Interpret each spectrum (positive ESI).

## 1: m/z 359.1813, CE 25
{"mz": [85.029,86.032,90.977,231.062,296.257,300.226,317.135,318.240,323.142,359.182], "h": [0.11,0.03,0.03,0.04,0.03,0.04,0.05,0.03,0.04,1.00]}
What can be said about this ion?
Ion formula probably C19H28NaO5+. This scan alone may not settle the call. RT = 1.2 min

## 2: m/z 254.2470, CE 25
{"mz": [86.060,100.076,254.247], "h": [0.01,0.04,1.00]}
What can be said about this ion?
Ion formula C16H32NO+; adduct and structure open. (p = 0.99). RT = 1.2 min.
Peak formulas, by exact mass: 254.247 C16H32NO+ (precursor) | 100.076 C5H10NO+ | 86.060 C4H8NO+

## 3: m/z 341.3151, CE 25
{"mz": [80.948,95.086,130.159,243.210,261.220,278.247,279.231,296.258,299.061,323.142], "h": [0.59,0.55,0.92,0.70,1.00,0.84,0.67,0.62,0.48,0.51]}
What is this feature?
Ion formula probably C20H41N2O2+. This ion alone may not settle the call. RT = 1.2 min

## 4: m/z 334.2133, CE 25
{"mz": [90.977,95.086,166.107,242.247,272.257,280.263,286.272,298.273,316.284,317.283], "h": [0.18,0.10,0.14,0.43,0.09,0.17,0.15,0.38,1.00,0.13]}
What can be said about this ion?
Ion formula probably C18H33KNO2+. This ion alone may not settle the call. The spectrum may be mixed. RT = 1.2 min

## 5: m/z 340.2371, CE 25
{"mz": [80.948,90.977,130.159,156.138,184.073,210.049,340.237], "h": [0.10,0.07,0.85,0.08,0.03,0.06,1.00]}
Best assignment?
Low-mass fragments fit 156.138 C9H18NO+, 130.159 C8H20N+. The spectrum may be mixed. RT = 1.3 min

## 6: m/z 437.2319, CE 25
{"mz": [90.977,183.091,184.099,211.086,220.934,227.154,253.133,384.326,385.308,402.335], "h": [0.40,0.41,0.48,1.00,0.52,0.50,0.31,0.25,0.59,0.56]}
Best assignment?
No annotation. RT = 1.3 min

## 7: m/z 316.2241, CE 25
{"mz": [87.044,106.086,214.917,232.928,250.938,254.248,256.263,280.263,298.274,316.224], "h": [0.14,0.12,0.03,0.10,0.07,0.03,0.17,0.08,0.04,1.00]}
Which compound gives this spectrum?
Ion formula C18H31NNaO2+; adduct and structure open. This ion alone may not settle the call. The spectrum may be mixed. RT = 1.3 min

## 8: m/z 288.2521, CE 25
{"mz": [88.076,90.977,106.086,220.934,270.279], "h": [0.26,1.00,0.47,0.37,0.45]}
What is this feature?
Ion formula C16H34NO3+; adduct and structure open. This scan alone may not settle the call. The spectrum may be mixed. RT = 1.3 min

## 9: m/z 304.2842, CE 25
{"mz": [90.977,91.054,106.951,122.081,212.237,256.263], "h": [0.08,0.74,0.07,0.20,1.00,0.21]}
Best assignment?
Likely formula C17H37NO3 ([M+H]+, ion C17H38NO3+). (p = 0.80) The spectrum may be mixed. RT = 1.3 min.
Structure candidates, most likely first: CCCCCCCCCCCCCNCC(O)C(O)CO as [M+H]+ (in silico) (0.14) | 2,3-dihydroxypropoxy-dodecyl-dimethylazanium, CCCCCCCCCCCC[N+](C)(C)OCC(O)CO as [M]+ (0.04) | none of these (0.82)
Peak formulas, by exact mass: 256.263 C16H34NO+ (loss of CH4O2) | 212.237 C14H30N+ (loss of C3H8O3) | 122.081 C4H12NO3+ | 91.054 C7H7+

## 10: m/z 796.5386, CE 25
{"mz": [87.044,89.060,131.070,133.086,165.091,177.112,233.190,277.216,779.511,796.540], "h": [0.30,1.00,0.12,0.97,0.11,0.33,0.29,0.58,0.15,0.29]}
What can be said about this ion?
Low-mass fragments fit 133.086 C6H13O3+, 131.070 C6H11O3+, 89.060 C4H9O2+, 87.044 C4H7O2+. RT = 1.3 min

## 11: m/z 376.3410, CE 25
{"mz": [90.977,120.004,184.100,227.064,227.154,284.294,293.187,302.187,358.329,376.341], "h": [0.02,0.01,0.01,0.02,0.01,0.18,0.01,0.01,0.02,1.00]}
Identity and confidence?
Tentative formulas, best first: C21H46NO4+ 0.83. Top candidate: [M+H]+ of C21H45NO4. RT = 1.3 min

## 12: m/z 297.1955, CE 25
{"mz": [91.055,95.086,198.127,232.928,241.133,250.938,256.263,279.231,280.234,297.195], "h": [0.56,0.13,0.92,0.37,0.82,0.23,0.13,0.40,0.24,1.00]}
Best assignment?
Tentatively 1,1-dibenzyl-3-tert-butylurea, CC(C)(C)NC(=O)N(Cc1ccccc1)Cc1ccccc1 (C19H24N2O, [M+H]+). Likely class: Benzene and substituted derivatives. (p = 0.69). RT = 1.3 min.
Structure candidates for C19H24N2O [M+H]+, most likely first: 1,1-dibenzyl-3-tert-butylurea, CC(C)(C)NC(=O)N(Cc1ccccc1)Cc1ccccc1 (0.69) | none of these (0.31)
Peak formulas, by exact mass: 297.195 C19H25N2O+ (precursor) | 241.133 C15H17N2O+ (loss of C4H8) | 198.127 C14H16N+ (loss of C5H9NO) | 95.086 C7H11+ | 91.055 C7H7+

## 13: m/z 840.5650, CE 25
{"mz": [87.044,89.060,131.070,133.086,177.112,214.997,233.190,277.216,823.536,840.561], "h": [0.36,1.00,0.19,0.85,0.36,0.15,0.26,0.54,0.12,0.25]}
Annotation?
Likely formula C42H78O15 ([M+NH4]+, ion C42H82NO15+). (p = 0.72). RT = 1.3 min.
Structure candidates for C42H78O15 [M+NH4]+, most likely first: Triton X-100.14, CC(C)(C)CC(C)(C)c1ccc(OCCOCCOCCOCCOCCOCCOCCOCCOCCOCCOCCOCCOCCOCCO)cc1 (0.30) | CCCCCCCCc1ccc(OCCOCCOCCOCCOCCOCCOCCOCCOCCOCCOCCOCCOCCOCCO)cc1 (0.15) | none of these (0.55)
Peak formulas, by exact mass: 840.561 C42H82NO15+ (precursor) | 277.216 C18H29O2+ | 233.190 C16H25O+ | 177.112 C8H17O4+ | 133.086 C6H13O3+ | 131.070 C6H11O3+ | 89.060 C4H9O2+ | 87.044 C4H7O2+

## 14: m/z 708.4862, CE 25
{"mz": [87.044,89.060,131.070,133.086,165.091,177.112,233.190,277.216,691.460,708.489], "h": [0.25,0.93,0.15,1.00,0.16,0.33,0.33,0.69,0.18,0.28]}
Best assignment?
Tentatively Octoxynol-11, CC(C)(C)CC(C)(C)c1ccc(OCCOCCOCCOCCOCCOCCOCCOCCOCCOCCOCCO)cc1 (C36H66O12, [M+NH4]+). (p = 0.57). RT = 1.3 min.
Structure candidates for C36H66O12 [M+NH4]+, most likely first: Octoxynol-11, CC(C)(C)CC(C)(C)c1ccc(OCCOCCOCCOCCOCCOCCOCCOCCOCCOCCOCCO)cc1 (0.57) | CCCCCCCCc1ccc(OCCOCCOCCOCCOCCOCCOCCOCCOCCOCCOCCO)cc1 (0.08) | none of these (0.35)
Peak formulas, by exact mass: 708.489 C36H70NO12+ (precursor) | 277.216 C18H29O2+ | 233.190 C16H25O+ | 177.112 C8H17O4+ | 165.091 C10H13O2+ | 133.086 C6H13O3+ | 131.070 C6H11O3+ | 89.060 C4H9O2+ | 87.044 C4H7O2+

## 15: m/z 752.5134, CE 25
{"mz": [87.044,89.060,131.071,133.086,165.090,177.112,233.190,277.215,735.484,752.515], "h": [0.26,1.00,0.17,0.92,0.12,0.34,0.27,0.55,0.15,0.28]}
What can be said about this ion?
[M+NH4]+ of C38H70O13, probably CC(C)(C)CC(C)(C)c1ccc(OCCOCCOCCOCCOCCOCCOCCOCCOCCOCCOCCOCCO)cc1. (p = 0.71). RT = 1.3 min.
Structure candidates for C38H70O13 [M+NH4]+, most likely first: CC(C)(C)CC(C)(C)c1ccc(OCCOCCOCCOCCOCCOCCOCCOCCOCCOCCOCCOCCO)cc1 (0.71) | CCCCCCCCc1ccc(OCCOCCOCCOCCOCCOCCOCCOCCOCCOCCOCCOCCO)cc1 (0.04) | none of these (0.25)
Peak formulas, by exact mass: 752.515 C38H74NO13+ (precursor) | 233.190 C16H25O+ from *CCOc1ccc(C(C)(C)CC(C)(C)C)cc1 | 177.112 C8H17O4+ from *CCOCCOCCOCCO | 133.086 C6H13O3+ from *CCOCCOCCO | 131.071 C6H11O3+ | 89.060 C4H9O2+ from *CCOCCO | 87.044 C4H7O2+

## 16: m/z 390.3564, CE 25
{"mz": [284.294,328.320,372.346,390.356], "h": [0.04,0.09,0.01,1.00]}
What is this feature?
Ion formula probably C22H48NO4+. (p = 0.60). RT = 1.3 min.
Structure candidates for C22H47NO4 [M+H]+, most likely first: CCCCCCCCCCCCCCN(CCOCCO)CCOCCO (0.26) | none of these (0.74)
Peak formulas, by exact mass: 390.356 C22H48NO4+ (precursor) | 328.320 C20H42NO2+ (loss of C2H6O2) | 284.294 C18H38NO+

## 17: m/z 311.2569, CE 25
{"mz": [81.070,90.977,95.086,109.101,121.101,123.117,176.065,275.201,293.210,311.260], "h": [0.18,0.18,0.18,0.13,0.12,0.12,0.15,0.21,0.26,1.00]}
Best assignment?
Low-mass fragments fit 123.117 C9H15+, 121.101 C9H13+, 109.101 C8H13+, 95.086 C7H11+, 81.070 C6H9+. RT = 1.3 min

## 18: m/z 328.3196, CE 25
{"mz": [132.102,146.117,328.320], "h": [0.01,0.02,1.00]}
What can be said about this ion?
Ion formula probably C20H42NO2+. (p = 0.86). RT = 1.3 min.
Peak formulas, by exact mass: 328.320 C20H42NO2+ (precursor) | 146.117 C7H16NO2+ | 132.102 C6H14NO2+

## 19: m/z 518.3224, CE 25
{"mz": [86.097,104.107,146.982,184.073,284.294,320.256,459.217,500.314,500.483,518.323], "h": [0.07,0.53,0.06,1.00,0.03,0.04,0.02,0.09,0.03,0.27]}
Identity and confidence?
Likely formula C26H48NO7P ([M+H]+, ion C26H49NO7P+). (p = 0.88). RT = 1.3 min.
Peak formulas, by exact mass: 518.323 C26H49NO7P+ (precursor) | 500.314 C26H47NO6P+ (loss of H2O) | 184.073 C5H15NO4P+ | 104.107 C5H14NO+ | 86.097 C5H12N+

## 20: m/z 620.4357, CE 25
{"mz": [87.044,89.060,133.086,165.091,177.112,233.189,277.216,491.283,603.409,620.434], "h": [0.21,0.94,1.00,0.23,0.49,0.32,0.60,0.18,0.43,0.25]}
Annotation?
Tentatively CCCCCCCCc1ccc(OCCOCCOCCOCCOCCOCCOCCOCCOCCO)cc1 or a related isomer (C32H58O10, [M+NH4]+). (p = 0.51). RT = 1.3 min.
Structure candidates for C32H58O10 [M+NH4]+, most likely first: CCCCCCCCc1ccc(OCCOCCOCCOCCOCCOCCOCCOCCOCCO)cc1 (0.17) | Igepal CA, CC(C)(C)CC(C)(C)c1ccc(OCCOCCOCCOCCOCCOCCOCCOCCOCCO)cc1 (0.17) | none of these (0.66)
Peak formulas, by exact mass: 620.434 C32H62NO10+ (precursor) | 603.409 C32H59O10+ (loss of NH3) | 277.216 C18H29O2+ | 233.189 C16H25O+ | 177.112 C8H17O4+ | 165.091 C10H13O2+ | 133.086 C6H13O3+ | 89.060 C4H9O2+ | 87.044 C4H7O2+

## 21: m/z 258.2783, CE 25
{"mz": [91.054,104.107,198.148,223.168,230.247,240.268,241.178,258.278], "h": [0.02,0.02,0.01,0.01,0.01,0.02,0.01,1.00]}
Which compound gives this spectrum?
Ion formula C16H36NO+; adduct and structure open. RT = 1.4 min

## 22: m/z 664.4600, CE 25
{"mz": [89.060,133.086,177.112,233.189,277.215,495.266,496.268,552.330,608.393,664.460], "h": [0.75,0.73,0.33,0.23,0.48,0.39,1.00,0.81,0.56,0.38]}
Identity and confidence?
Ion formula probably C34H66NO11+. RT = 1.4 min

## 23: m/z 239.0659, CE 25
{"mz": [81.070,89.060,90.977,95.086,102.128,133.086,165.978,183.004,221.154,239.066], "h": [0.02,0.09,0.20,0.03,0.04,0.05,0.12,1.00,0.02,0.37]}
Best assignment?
Likely formula C11H14N2S2 ([M+H]+, ion C11H15N2S2+). (p = 0.70). RT = 1.4 min.
Structure candidates for C11H14N2S2 [M+H]+, most likely first: N-(1,3-benzothiazol-2-ylsulfanyl)-2-methylpropan-2-amine, CC(C)(C)NSc1nc2ccccc2s1 (0.46) | none of these (0.54)
Peak formulas, by exact mass: 239.066 C11H15N2S2+ (precursor) | 183.004 C7H7N2S2+ (loss of C4H8) | 165.978 C7H4NS2+ (loss of C4H11N)

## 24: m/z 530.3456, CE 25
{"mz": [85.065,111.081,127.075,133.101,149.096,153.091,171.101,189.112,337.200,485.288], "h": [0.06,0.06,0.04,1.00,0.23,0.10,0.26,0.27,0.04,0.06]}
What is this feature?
Likely formula C31H44O6 ([M+NH4]+, ion C31H48NO6+). (p = 0.89). RT = 1.4 min.
Peak formulas, by exact mass: 337.200 C19H29O5+ | 189.112 C9H17O4+ | 171.101 C9H15O3+ | 153.091 C9H13O2+ | 149.096 C10H13O+ | 133.101 C10H13+ | 111.081 C7H11O+ | 85.065 C5H9O+

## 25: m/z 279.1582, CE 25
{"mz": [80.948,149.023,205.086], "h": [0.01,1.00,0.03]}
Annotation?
Tentatively Dibutyl phthalate, CCCCOC(=O)c1ccccc1C(=O)OCCCC or a related isomer (C16H22O4, [M+H]+). (p = 0.52). RT = 1.4 min.
Structure candidates for C16H22O4 [M+H]+, most likely first: Dibutyl phthalate, CCCCOC(=O)c1ccccc1C(=O)OCCCC (0.48) | Diisobutyl phthalate, CC(C)COC(=O)c1ccccc1C(=O)OCC(C)C (0.05) | none of these (0.47)
Peak formulas, by exact mass: 149.023 C8H5O3+

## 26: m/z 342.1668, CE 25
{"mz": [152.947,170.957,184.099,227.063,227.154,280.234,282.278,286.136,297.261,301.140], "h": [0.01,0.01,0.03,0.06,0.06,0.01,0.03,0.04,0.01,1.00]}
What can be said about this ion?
Ion formula probably C18H25NNaO4+. This ion alone may not settle the call. (p = 0.60). RT = 1.4 min.
Peak formulas, by exact mass: 301.140 C16H22NaO4+ (loss of C2H3N)

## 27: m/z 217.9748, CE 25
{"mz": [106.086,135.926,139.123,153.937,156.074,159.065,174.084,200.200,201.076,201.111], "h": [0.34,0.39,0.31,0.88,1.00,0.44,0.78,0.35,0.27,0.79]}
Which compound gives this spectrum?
Unknown. RT = 1.4 min

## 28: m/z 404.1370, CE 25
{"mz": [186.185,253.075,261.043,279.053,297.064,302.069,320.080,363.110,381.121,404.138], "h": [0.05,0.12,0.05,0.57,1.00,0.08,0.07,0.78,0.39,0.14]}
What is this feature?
Tentative formulas, best first: C17H26NO8S+ 0.11. RT = 1.4 min

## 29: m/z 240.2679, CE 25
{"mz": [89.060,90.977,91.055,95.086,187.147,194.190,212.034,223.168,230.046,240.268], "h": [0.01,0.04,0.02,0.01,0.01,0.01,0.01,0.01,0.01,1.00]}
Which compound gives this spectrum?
Ion formula C16H34N+; adduct and structure open. May be an in-source fragment. RT = 1.4 min

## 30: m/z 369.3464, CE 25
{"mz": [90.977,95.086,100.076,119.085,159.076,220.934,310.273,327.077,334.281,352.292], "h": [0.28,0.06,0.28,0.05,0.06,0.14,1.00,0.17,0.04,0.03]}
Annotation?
Ion formula probably C22H45N2O2+. This ion alone may not settle the call. (p = 0.77) The spectrum may be mixed. RT = 1.4 min.
Peak formulas, by exact mass: 310.273 C19H36NO2+ (loss of C3H9N) | 119.085 C9H11+ | 100.076 C5H10NO+ | 95.086 C7H11+

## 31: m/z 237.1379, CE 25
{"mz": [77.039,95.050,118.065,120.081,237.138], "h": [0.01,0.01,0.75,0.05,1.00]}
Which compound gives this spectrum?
[M+H]+ of C16H16N2, probably 1,2-di(1-phenylethylidene)hydrazine, CC(=NN=C(C)c1ccccc1)c1ccccc1. (p = 0.74). RT = 1.5 min.
Structure candidates for C16H16N2 [M+H]+, most likely first: 1,2-di(1-phenylethylidene)hydrazine, CC(=NN=C(C)c1ccccc1)c1ccccc1 (0.74) | none of these (0.26)
Peak formulas, by exact mass: 237.138 C16H17N2+ (precursor) | 120.081 C8H10N+ from *N=C(C)c1ccccc1 | 118.065 C8H8N+ from *N=C(C)c1ccccc1

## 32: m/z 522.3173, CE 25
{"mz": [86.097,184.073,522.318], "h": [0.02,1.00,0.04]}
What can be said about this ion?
Ion formula probably C25H49NO8P+. Likely class: Glycerophospholipids. (p = 0.80). RT = 1.5 min.
Peak formulas, by exact mass: 522.318 C25H49NO8P+ (precursor) | 184.073 C5H15NO4P+

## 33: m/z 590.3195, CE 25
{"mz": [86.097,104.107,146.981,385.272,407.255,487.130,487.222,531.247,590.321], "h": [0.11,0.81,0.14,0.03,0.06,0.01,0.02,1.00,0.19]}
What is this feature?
Tentatively the lipid LPC 22:6 (C30H50NO7P, [M+Na]+). (p = 0.63). RT = 1.5 min.
Peak formulas, by exact mass: 590.321 C30H50NNaO7P+ (precursor) | 531.247 C27H41NaO7P+ (loss of C3H9N) | 146.981 C2H5NaO4P+ | 104.107 C5H14NO+ | 86.097 C5H12N+

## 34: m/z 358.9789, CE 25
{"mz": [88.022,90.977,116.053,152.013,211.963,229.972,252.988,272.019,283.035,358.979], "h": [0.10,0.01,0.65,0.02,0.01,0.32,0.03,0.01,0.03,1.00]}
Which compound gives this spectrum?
Likely aluminium adduct ion: AlC15H8O7S+. (p = 0.62). RT = 1.5 min

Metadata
Source: Homo sapiens
Mass spectrometer: ABI Sciex 6600 TripleTOF
Sample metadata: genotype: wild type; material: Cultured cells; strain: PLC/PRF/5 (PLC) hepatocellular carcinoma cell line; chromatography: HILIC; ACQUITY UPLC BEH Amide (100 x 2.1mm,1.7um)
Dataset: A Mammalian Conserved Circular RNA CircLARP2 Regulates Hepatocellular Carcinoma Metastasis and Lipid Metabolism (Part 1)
